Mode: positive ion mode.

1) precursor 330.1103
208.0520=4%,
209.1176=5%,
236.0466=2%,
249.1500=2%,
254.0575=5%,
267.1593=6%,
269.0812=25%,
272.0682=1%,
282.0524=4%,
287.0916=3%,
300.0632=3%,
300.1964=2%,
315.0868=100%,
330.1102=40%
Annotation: Likely metal adduct ion. Confidence 0.59. Eluted at 185 s.

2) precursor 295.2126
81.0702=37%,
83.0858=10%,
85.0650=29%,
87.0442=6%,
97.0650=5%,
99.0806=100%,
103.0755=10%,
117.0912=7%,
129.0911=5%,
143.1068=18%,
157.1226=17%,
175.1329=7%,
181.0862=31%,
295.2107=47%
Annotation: Small ions: 117.0912 C6H13O2+, 103.0755 C5H11O2+, 87.0442 C4H7O2+, 85.0650 C5H9O+, 83.0858 C6H11+, 81.0702 C6H9+. Eluted at 185 s.

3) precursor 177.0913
91.0544=4% C7H7+ (loss of C4H6O2),
93.0701=4% C7H9+ (loss of C4H4O2),
107.0857=3% C8H11+ (loss of C3H2O2),
117.0700=5% C9H9+ (loss of C2H4O2),
119.0857=4% C9H11+ (loss of C2H2O2),
121.0650=4% C8H9O+ (loss of C3H4O),
131.0857=5% C10H11+ (loss of CH2O2),
133.1014=4% C10H13+ (loss of CO2),
145.0285=3%,
149.0599=5% C9H9O2+ (loss of C2H4),
149.0964=3% C10H13O+ (loss of CO),
159.1171=7%,
162.0679=5% C10H10O2+•,
177.0913=100% precursor
Annotation: The ion is C11H13O2+. Confidence 0.99. Eluted at 186 s.

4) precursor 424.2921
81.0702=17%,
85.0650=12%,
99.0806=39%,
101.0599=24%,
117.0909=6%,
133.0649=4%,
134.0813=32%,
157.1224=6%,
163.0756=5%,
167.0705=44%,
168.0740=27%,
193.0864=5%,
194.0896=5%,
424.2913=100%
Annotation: Ranked ion formulas (unconfirmed): C20H42NO8+ (85% of fragment height). Small ions: 157.1224 C9H17O2+, 134.0813 C5H12NO3+, 117.0909 C6H13O2+, 101.0599 C5H9O2+, 99.0806 C6H11O+, 85.0650 C5H9O+, 81.0702 C6H9+. Eluted at 186 s.

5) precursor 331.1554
137.0599=91% C8H9O2+,
149.0598=27% C9H9O2+,
151.0756=100% C9H11O2+,
163.0755=30% C10H11O2+,
189.0912=42% C12H13O2+,
195.0811=32% C14H11O+,
211.0755=27% C14H11O2+,
227.1070=55% C15H15O2+,
253.0870=27% C16H13O3+ (loss of C3H10O2),
255.1018=41% C16H15O3+ (loss of C3H8O2),
271.0972=33% C16H15O4+ (loss of C3H8O),
285.1130=25% C17H17O4+ (loss of C2H6O),
287.1274=30% C17H19O4+ (loss of C2H4O),
316.0904=85%
Annotation: Likely formula C19H22O5 ([M+H]+, ion C19H23O5+). Confidence 0.89. Eluted at 187 s.

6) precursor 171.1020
79.0545=27% C6H7+ (loss of C3H8O3),
81.0702=29% C6H9+ (loss of C3H6O3),
83.0857=66% C6H11+ (loss of C3H4O3),
97.1013=100% C7H13+ (loss of C2H2O3),
99.0445=15% C5H7O2+ (loss of C4H8O),
107.0857=39% C8H11+ (loss of CH2O2 + H2O),
111.0442=12% C6H7O2+ (loss of C3H8O),
111.0805=18% C7H11O+ (loss of C2H4O2),
125.0963=43% C8H13O+ (loss of CH2O2),
128.0621=14%,
139.0389=22%,
143.0856=47%,
153.0911=17% C9H13O2+ (loss of H2O),
156.0935=53%
Annotation: Likely formula C9H14O3 ([M+H]+, ion C9H15O3+). Confidence 0.76. Eluted at 187 s.

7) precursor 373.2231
81.0700=13% C6H9+,
95.0856=28% C7H11+,
107.0856=26% C8H11+,
109.1014=88% C8H13+,
119.0859=45% C9H11+,
121.1011=15% C9H13+,
123.0803=16% C8H11O+,
133.1012=25% C10H13+,
135.1169=100% C10H15+,
137.0963=19% C9H13O+,
151.1122=15% C10H15O+,
175.1483=48% C13H19+,
193.1589=54% C13H21O+,
211.1695=67% C13H23O2+
Annotation: Likely formula C19H32O7 ([M+H]+, ion C19H33O7+). Confidence 0.95. Eluted at 188 s.
Possible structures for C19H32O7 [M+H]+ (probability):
  CC1=CC(=O)CC(C)(C)C1CCC(C)OC1OC(CO)C(O)C(O)C1O (12%)
  not listed (88%)

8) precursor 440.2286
107.0493=5% C7H7O+,
131.0493=6% C9H7O+,
133.0649=3%,
151.0759=3%,
161.0599=9% C10H9O2+,
163.0756=19% C10H11O2+,
167.0705=100% C9H11O3+,
179.0701=3%,
181.0863=5% C10H13O3+,
193.0862=20% C11H13O3+,
233.1179=4% C14H17O3+,
355.1544=7% C21H23O5+ (loss of CH11NO3),
387.1809=4% C22H27O6+ (loss of 2 H2O + NH3),
405.1911=5% C22H29O7+ (loss of H2O + NH3)
Annotation: Tentatively 5,5'-Dimethoxysecoisolariciresinol, COc1cc(CC(CO)C(CO)Cc2cc(OC)c(O)c(OC)c2)cc(OC)c1O (C22H30O8, [M+NH4]+). Confidence 0.54. Eluted at 188 s.
Possible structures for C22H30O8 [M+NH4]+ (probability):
  5,5'-Dimethoxysecoisolariciresinol, COc1cc(CC(CO)C(CO)Cc2cc(OC)c(O)c(OC)c2)cc(OC)c1O (54%)
  not listed (46%)

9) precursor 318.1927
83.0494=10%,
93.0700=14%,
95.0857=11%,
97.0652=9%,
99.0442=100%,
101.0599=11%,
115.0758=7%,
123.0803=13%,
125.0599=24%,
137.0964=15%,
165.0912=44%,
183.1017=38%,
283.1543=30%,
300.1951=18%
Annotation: Ranked ion formulas (unconfirmed): C15H28NO6+ (88% of fragment height). Small ions: 137.0964 C9H13O+, 125.0599 C7H9O2+, 123.0803 C8H11O+, 115.0758 C6H11O2+, 101.0599 C5H9O2+, 99.0442 C5H7O2+, 97.0652 C6H9O+, 95.0857 C7H11+, 93.0700 C7H9+, 83.0494 C5H7O+. Eluted at 189 s.

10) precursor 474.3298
87.0442=9% C4H7O2+,
89.0599=100% C4H9O2+,
103.0755=15% C5H11O2+,
133.0861=53% C6H13O3+,
147.1017=16% C7H15O3+,
159.0659=6% C7H11O4+,
177.1125=9% C8H17O4+,
216.1233=6% C10H18NO4+,
238.1190=10%,
239.1225=11%,
273.0963=6%,
350.1905=15%,
368.2379=7%,
457.3029=6% C21H45O10+ (loss of NH3)
Annotation: Tentative composition C21H48NO10+. This scan alone may not settle the call. Confidence 0.55. Eluted at 189 s.
Possible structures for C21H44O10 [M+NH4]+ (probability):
  CCCOCCOCCOCCOCCOCCOCCOCCOCCOCCO (5%)
  CC(O)COC(C)COC(C)COCCOCCOCCOCCOCCOCCO (in silico) (4%)
  CC(CO)OCC(C)OCC(C)OCCOCCOCCOCCOCCOCCO (in silico) (4%)
  not listed (87%)

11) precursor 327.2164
93.0699=44% C7H9+,
95.0493=40% C6H7O+,
95.0855=54% C7H11+,
99.0441=64% C5H7O2+,
107.0857=59% C8H11+,
109.0649=72% C7H9O+,
123.0807=42% C8H11O+,
125.0597=36% C7H9O2+,
125.0965=59% C8H13O+,
133.0650=34% C9H9O+,
135.0806=36% C9H11O+,
137.0599=100% C8H9O2+,
149.0965=35% C10H13O+,
163.0755=63% C10H11O2+
Annotation: Likely formula C18H30O5 ([M+H]+, ion C18H31O5+). Confidence 0.87. Eluted at 189 s.

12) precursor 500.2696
99.0443=1%,
208.1058=1%,
227.1369=4% C9H20N2NaO3+,
253.1163=13% C10H18N2NaO4+,
270.1428=100% C10H21N3NaO4+,
395.2276=3%,
457.2637=33% C19H38N4NaO7+ (loss of HNCO),
500.2693=48% precursor
Annotation: Tentative composition C20H39N5NaO8+. Confidence 0.66. Eluted at 190 s.

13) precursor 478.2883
98.0966=8% C6H12N+,
100.1122=8% C6H14N+,
126.0915=27% C7H12NO+,
143.1181=100% C7H15N2O+,
169.0974=10% C8H13N2O2+,
186.1239=76% C8H16N3O2+,
187.1442=13% C9H19N2O2+,
205.1550=21% C9H21N2O3+,
213.1236=24% C10H17N2O3+,
231.1342=47% C10H19N2O4+,
248.1609=19% C10H22N3O4+,
311.2080=30%,
329.2543=6% C16H33N4O3+,
373.2449=12% C17H33N4O5+
Annotation: Likely formula C20H39N5O8 ([M+H]+, ion C20H40N5O8+). Confidence 0.73. Eluted at 190 s.

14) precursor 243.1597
91.0542=11% C7H7+,
93.0701=8% C7H9+,
95.0857=16% C7H11+,
99.0805=9% C6H11O+,
119.0857=21% C9H11+,
133.1013=65% C10H13+,
135.0806=9%,
143.0856=9% C11H11+,
161.0963=35% C11H13O+ (loss of C2H10O3),
179.1069=100% C11H15O2+ (loss of C2H8O2),
189.0913=20%,
197.1173=11% C11H17O3+ (loss of C2H6O),
207.1019=93%,
225.1123=46%
Annotation: Likely formula C13H22O4 ([M+H]+, ion C13H23O4+). Confidence 0.81. Eluted at 191 s.

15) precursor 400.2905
85.0651=4% C5H9O+,
87.0443=10% C4H7O2+,
89.0599=100% C4H9O2+,
95.0493=3%,
101.0598=17% C5H9O2+,
103.0755=73% C5H11O2+,
117.0914=8% C6H13O2+,
133.0860=22% C6H13O3+,
147.1018=39% C7H15O3+,
161.1176=13% C8H17O3+,
191.1285=7% C9H19O4+,
205.1434=9% C10H21O4+,
249.1701=3%,
383.2643=19% C18H39O8+ (loss of NH3)
Annotation: Likely formula C18H38O8 ([M+NH4]+, ion C18H42NO8+). Confidence 0.85. Eluted at 192 s.

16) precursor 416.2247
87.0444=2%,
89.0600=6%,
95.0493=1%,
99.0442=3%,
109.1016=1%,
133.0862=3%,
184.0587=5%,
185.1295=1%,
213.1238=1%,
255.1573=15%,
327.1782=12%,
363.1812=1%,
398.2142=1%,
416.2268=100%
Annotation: Small ions: 133.0862 C6H13O3+, 109.1016 C8H13+, 99.0442 C5H7O2+, 95.0493 C6H7O+, 89.0600 C4H9O2+, 87.0444 C4H7O2+. Possible markers: 133.0862 (polyethylene glycol unit), 89.0600 (polyethylene glycol unit). Eluted at 192 s.

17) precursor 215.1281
79.0545=3% C6H7+,
81.0701=3% C6H9+,
83.0493=1% C5H7O+,
83.0857=9% C6H11+,
93.0700=2% C7H9+,
97.1013=26% C7H13+,
107.0856=7% C8H11+,
109.1013=1% C8H13+,
125.0962=19% C8H13O+ (loss of C3H6O3),
135.0805=2% C9H11O+ (loss of C2H8O3),
171.1019=1% C9H15O3+ (loss of C2H4O),
189.1123=3% C9H17O4+ (loss of C2H2),
197.1172=1% C11H17O3+ (loss of H2O),
215.1281=100% precursor
Annotation: Tentatively Ethylene azelate, O=C1CCCCCCCC(=O)OCCO1 (C11H18O4, [M+H]+). Confidence 0.52. Eluted at 193 s.
Possible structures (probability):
  Ethylene azelate, O=C1CCCCCCCC(=O)OCCO1 as [M+H]+ (52%)
  9-(2-hydroxyethoxy)-9-oxononanoic acid, O=C(O)CCCCCCCC(=O)OCCO as [M+H-H2O]+ (in silico) (5%)
  not listed (43%)

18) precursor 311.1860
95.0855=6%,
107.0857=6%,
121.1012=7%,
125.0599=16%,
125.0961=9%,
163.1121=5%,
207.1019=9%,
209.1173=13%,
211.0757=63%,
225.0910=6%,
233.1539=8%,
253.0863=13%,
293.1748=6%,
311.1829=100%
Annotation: Probably not a sample metabolite as such: calcium adduct ion, CaC11H31N2O5+. Confidence 0.59. Eluted at 193 s.

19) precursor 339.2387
81.0701=34% C6H9+,
83.0858=10% C6H11+,
85.0650=41% C5H9O+,
87.0442=11% C4H7O2+,
89.0599=43% C4H9O2+,
99.0806=100% C6H11O+,
103.0755=9% C5H11O2+,
107.0704=8% C4H11O3+,
117.0912=7% C6H13O2+,
143.1068=26% C8H15O2+,
147.1018=7% C7H15O3+,
157.1225=21% C9H17O2+,
175.1331=8% C9H19O3+,
339.2387=21% precursor
Annotation: Likely formula C16H34O7 ([M+H]+, ion C16H35O7+). This scan alone may not settle the call. Confidence 0.83. Eluted at 193 s.

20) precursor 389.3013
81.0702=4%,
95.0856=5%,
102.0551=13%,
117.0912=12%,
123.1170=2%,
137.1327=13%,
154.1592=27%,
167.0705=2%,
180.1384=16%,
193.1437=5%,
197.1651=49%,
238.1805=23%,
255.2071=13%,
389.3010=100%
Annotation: Ranked ion formulas (unconfirmed): C20H41N2O5+ (91% of fragment height). If right, neutral C20H40N2O5, [M+H]+. If C20H41N2O5+: main product ions: 255.2071 C14H27N2O2+, 197.1651 C11H21N2O+, 193.1437 C9H21O4+, 180.1384 C11H18NO+, 167.0705 C9H11O3+, 154.1592 C10H20N+, 137.1327 C10H17+, 123.1170 C9H15+, 117.0912 C6H13O2+, 102.0551 C4H8NO2+, 95.0856 C7H11+, 81.0702 C6H9+. Eluted at 194 s.

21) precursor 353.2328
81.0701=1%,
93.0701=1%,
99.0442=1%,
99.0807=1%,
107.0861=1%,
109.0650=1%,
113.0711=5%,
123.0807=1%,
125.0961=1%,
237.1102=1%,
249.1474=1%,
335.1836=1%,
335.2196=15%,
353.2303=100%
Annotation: Small ions: 125.0961 C8H13O+, 123.0807 C8H11O+, 113.0711 C5H9N2O+, 109.0650 C7H9O+, 107.0861 C8H11+, 99.0807 C6H11O+, 99.0442 C5H7O2+, 93.0701 C7H9+, 81.0701 C6H9+. Eluted at 195 s.

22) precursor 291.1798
93.0702=24% C7H9+,
99.0441=29% C5H7O2+,
107.0857=35% C8H11+,
109.0649=37% C7H9O+,
111.0442=29% C6H7O2+,
123.0806=40% C8H11O+,
125.0963=26% C8H13O+,
129.0548=29% C6H9O3+,
135.0805=31% C9H11O+,
145.1013=30% C11H13+,
149.0962=28% C10H13O+,
163.1119=100% C11H15O+,
205.1226=50% C13H17O2+ (loss of CH10O4),
273.1856=42%
Annotation: Likely formula C14H26O6 ([M+H]+, ion C14H27O6+). This scan alone may not settle the call. Confidence 0.88. Eluted at 195 s.

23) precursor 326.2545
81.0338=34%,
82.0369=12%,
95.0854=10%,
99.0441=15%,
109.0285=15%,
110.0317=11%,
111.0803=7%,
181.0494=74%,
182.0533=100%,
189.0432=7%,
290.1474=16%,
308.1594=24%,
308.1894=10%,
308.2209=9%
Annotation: Small ions: 111.0803 C7H11O+, 109.0285 C6H5O2+, 99.0441 C5H7O2+, 95.0854 C7H11+, 81.0338 C5H5O+. Eluted at 197 s.

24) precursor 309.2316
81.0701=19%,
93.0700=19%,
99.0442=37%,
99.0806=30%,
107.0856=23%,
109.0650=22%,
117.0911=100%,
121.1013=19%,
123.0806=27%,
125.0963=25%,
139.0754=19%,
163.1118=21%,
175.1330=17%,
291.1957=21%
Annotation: Small ions: 121.1013 C9H13+, 117.0911 C6H13O2+, 109.0650 C7H9O+, 107.0856 C8H11+, 99.0806 C6H11O+, 99.0442 C5H7O2+, 93.0700 C7H9+, 81.0701 C6H9+. Eluted at 197 s.

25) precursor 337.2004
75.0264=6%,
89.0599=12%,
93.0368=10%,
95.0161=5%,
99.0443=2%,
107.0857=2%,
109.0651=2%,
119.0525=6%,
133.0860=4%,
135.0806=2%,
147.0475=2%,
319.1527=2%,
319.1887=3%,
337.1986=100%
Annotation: Neutral losses: H2O to 319.1887. Small ions: 135.0806 C9H11O+, 133.0860 C6H13O3+, 109.0651 C7H9O+, 107.0857 C8H11+, 99.0443 C5H7O2+, 89.0599 C4H9O2+. Possible markers: 133.0860 (polyethylene glycol unit), 89.0599 (polyethylene glycol unit). Eluted at 199 s.

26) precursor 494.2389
85.0286=6% C4H5O2+,
99.0806=15% C6H11O+,
197.0597=5% C13H9O2+,
199.0756=9% C13H11O2+,
211.0757=18% C14H11O2+,
213.0915=8% C14H13O2+,
223.0757=30% C15H11O2+,
225.0913=7% C15H13O2+,
233.0971=4% C17H13O+,
237.0914=40% C16H13O2+,
251.1069=18% C17H15O2+,
261.1274=17% C19H17O+,
279.1383=97%,
297.1489=100% C19H21O3+
Annotation: Tentatively OCC1OC(OC2CCc3ccc(O)c(c3)-c3cc(ccc3O)CCC(O)C2)C(O)C(O)C1O or a related isomer (C25H32O9, [M+NH4]+). Confidence 0.51. Eluted at 199 s.
Possible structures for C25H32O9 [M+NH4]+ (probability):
  OCC1OC(OC2CCc3ccc(O)c(c3)-c3cc(ccc3O)CCC(O)C2)C(O)C(O)C1O (26%)
  not listed (74%)

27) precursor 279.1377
103.0543=10% C8H7+,
107.0492=24% C7H7O+,
117.0700=11% C9H9+,
131.0493=42% C9H7O+,
132.0571=34% C9H8O+•,
133.0650=10% C9H9O+,
135.0805=11% C9H11O+,
199.0755=23% C13H11O2+ (loss of C6H8),
211.0757=44% C14H11O2+ (loss of C5H8),
223.0758=18% C15H11O2+ (loss of C4H8),
225.0913=41% C15H13O2+ (loss of C4H6),
237.0914=63% C16H13O2+ (loss of C3H6),
261.1274=10% C19H17O+ (loss of H2O),
279.1370=100% precursor
Annotation: Likely formula C19H18O2 ([M+H]+, ion C19H19O2+). Confidence 0.81. Eluted at 200 s.
Possible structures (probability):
  Oc1ccc2cc1Oc1ccc(cc1)CCC=CC=CC2 as [M+H]+ (26%)
  Oc1ccc2cc1Oc1ccc(cc1)CCC=CC(O)CC2 as [M+H-H2O]+ (4%)
  not listed (70%)

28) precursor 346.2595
93.0702=24% C7H9+,
99.0441=40% C5H7O2+,
100.0758=41% C5H10NO+,
107.0857=26% C8H11+,
111.0442=42% C6H7O2+,
125.0964=29% C8H13O+,
127.0756=28% C7H11O2+,
128.0709=100% C6H10NO2+,
149.0961=25% C10H13O+,
167.1071=34% C10H15O2+,
274.1707=49%,
293.1757=27%,
314.1107=51%,
329.1964=30%
Annotation: Likely formula C18H35NO5 ([M+H]+, ion C18H36NO5+). This scan alone may not settle the call. Confidence 0.71. Eluted at 201 s.

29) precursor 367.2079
85.0651=3% C5H9O+,
99.0442=5% C5H7O2+,
99.0805=6% C6H11O+,
113.0598=3% C6H9O2+,
131.0705=10% C6H11O3+,
167.0679=3% C7H12NaO3+,
233.1153=5% C12H18NaO3+,
251.1257=72% C12H20NaO4+,
265.1413=3% C13H22NaO4+,
291.1574=7% C15H24NaO4+ (loss of C3H8O2),
293.1361=11% C14H22NaO5+ (loss of C4H10O),
309.1678=17% C15H26NaO5+ (loss of C3H6O),
349.1995=17% C18H30NaO5+ (loss of H2O),
367.2099=100% precursor
Annotation: Tentative composition C18H32NaO6+. Confidence 0.73. Eluted at 203 s.

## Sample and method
Species named by the depositors: Homo sapiens
Mass spectrometer: Q Exactive
Preparation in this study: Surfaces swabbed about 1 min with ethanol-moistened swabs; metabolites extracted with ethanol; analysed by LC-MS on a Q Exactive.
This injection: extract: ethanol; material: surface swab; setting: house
Study: Homechem LCMS data
